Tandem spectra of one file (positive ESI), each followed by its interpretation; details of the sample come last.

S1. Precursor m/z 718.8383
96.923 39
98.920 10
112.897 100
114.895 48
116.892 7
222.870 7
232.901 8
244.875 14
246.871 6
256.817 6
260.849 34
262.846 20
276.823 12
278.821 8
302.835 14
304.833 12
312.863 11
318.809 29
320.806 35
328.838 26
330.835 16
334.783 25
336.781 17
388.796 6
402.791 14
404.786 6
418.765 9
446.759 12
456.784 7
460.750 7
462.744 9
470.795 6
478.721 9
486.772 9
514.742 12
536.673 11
Reads as salt cluster ion (C10H10O20Na10K+). This scan alone may not settle the call. Retention 47 s.

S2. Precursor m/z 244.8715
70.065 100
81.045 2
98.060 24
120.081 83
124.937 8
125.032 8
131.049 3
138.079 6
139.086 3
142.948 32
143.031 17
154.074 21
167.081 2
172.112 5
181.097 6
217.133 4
No formula scored well. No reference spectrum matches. Retention 48 s.

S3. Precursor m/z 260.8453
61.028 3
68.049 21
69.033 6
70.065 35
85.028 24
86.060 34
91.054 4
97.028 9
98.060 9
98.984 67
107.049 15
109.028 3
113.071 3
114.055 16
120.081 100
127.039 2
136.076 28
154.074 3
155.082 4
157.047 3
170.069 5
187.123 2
No formula scored well. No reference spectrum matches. Retention 48 s.

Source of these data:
Source: Escherichia coli
MS platform: Orbitrap ID-X
Sample: extract: butanol; method: Orbitrap ID-X LC-MS/MS
Project: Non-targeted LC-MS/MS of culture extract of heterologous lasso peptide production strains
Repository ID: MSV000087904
